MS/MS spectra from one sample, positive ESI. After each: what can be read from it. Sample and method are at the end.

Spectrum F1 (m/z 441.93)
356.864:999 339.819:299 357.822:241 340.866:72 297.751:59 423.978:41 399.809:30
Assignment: Likely inorganic or metal-containing ion. Estimated probability 0.65. Retention 1.4 min.

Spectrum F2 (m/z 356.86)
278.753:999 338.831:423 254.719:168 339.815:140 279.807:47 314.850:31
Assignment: Likely inorganic or metal-containing ion. Estimated probability 0.65. Retention 1.4 min.

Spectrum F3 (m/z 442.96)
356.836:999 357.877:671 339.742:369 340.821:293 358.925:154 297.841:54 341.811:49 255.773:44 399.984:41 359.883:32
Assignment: Likely inorganic or metal-containing ion. Estimated probability 0.65. Retention 1.4 min.

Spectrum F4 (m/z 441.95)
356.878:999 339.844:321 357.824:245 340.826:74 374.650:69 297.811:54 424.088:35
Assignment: Likely inorganic or metal-containing ion. Estimated probability 0.65. Retention 1.5 min.

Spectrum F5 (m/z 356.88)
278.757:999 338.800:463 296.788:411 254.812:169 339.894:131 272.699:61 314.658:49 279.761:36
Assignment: Likely inorganic or metal-containing ion. Estimated probability 0.65. Retention 1.5 min.

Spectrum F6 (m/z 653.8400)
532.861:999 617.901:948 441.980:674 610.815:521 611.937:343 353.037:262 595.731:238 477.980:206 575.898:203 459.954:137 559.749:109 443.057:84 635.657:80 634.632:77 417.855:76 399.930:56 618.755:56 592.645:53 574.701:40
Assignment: Likely inorganic or metal-containing ion. Estimated probability 0.65. Retention 1.5 min.

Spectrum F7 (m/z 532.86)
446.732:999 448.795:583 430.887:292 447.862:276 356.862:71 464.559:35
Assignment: Likely inorganic or metal-containing ion. Estimated probability 0.65. Retention 1.5 min.

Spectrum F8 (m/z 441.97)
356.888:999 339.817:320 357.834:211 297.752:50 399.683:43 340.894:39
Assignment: Likely inorganic or metal-containing ion. Estimated probability 0.65. Retention 1.5 min.

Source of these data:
Study organism: Uncultured marine microbial community
Instrument: LTQ
Run details: material: marine particulate organic matter; method: positive ionization, LTQ; extract: intact polar lipids; setting: water column depth 140 m
Title: Intact Polar Lipids from Marine Particulate Org Surface
Repository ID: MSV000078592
